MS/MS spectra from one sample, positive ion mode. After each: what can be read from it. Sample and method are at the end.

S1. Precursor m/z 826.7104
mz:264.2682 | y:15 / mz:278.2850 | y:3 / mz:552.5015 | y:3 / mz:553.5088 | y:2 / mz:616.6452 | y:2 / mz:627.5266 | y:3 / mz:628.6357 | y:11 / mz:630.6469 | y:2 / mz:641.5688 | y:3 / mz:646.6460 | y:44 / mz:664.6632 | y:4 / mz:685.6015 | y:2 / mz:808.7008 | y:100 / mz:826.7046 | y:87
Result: Mass differences fit H2O to 808.7008, C6H12O6 to 646.6460. RT = 8.6 min

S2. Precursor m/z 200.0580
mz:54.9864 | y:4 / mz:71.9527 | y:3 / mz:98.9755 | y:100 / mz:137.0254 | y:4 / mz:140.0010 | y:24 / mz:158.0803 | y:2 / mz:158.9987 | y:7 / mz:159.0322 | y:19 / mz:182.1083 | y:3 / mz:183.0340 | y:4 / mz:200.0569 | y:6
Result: Probably not a sample metabolite as such: calcium adduct ion, CaC7H14NO3+. RT = 8.5 min

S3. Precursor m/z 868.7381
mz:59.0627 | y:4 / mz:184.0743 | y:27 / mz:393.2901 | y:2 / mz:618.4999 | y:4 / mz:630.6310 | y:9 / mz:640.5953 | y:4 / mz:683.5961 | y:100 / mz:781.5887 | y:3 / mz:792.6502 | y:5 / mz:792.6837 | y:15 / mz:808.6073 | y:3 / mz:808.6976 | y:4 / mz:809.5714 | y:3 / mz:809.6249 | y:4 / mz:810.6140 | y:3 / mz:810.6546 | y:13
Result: Ion formula probably C55H98NO6+. RT = 7.9 min.
Assigned peaks: 184.0743 C12H10NO+; 683.5961 C45H79O4+; 792.6837 C52H90NO4+; 810.6546 C51H88NO6+

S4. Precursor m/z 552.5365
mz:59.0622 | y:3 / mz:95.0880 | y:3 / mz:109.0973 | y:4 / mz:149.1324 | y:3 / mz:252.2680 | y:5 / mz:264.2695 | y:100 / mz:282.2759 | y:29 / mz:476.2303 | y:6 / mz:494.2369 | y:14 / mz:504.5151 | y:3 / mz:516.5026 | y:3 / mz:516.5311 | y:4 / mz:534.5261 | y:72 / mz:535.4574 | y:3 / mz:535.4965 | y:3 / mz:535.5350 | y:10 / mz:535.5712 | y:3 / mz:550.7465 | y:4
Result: Mass differences fit H2O to 534.5261. Formula candidates: C35H70NO3+ (50% of fragment height). If right, neutral C35H69NO3, [M+H]+. Under C35H70NO3+: fragments: 534.5261 C35H68NO2+, 264.2695 C18H34N+, 252.2680 C17H34N+. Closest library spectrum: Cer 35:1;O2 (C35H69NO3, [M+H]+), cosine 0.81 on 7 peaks; too weak to name it. RT = 7.8 min

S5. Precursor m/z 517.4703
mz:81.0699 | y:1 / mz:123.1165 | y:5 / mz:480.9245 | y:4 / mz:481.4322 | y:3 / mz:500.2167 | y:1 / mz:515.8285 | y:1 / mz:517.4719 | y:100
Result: Low-mass fragments fit 123.1165 C9H15+, 81.0699 C6H9+. RT = 9.3 min

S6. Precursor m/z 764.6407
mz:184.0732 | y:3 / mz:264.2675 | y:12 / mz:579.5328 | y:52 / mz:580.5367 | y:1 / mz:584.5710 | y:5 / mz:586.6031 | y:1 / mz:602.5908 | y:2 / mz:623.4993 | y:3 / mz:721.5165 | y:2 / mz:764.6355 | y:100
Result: Tentatively the lipid HexCer 40:2;O2 (C46H87NO8, [M+H-H2O]+). This ion alone may not settle the call. RT = 7.4 min.
Assigned peaks: 264.2675 C18H34N+; 579.5328 C37H71O4+; 764.6355 precursor

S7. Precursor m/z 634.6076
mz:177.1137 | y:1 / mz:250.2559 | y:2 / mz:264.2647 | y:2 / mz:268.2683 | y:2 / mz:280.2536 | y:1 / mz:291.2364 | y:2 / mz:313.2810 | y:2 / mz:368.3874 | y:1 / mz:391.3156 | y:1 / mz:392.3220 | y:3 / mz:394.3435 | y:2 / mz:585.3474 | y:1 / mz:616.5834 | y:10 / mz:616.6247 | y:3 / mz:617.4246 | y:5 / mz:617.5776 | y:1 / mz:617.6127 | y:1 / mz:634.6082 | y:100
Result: Mass differences fit NH3 to 617.5776. RT = 8.7 min

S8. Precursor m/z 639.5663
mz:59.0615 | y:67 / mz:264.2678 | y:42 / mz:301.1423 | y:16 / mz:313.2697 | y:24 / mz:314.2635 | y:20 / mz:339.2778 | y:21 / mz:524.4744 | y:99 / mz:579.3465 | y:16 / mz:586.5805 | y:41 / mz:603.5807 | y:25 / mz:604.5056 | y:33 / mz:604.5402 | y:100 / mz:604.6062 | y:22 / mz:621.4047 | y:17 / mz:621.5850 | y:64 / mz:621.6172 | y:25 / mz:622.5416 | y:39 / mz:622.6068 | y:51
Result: Composition C38H75N2O5+; not identified further. This ion alone may not settle the call. RT = 7.7 min

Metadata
Source: Mus musculus
Genotype: RAGE knockout
Method: QTOF positive mode
Treatment: adipocyte conditioned medium, BSA
Material: macrophages
Dataset: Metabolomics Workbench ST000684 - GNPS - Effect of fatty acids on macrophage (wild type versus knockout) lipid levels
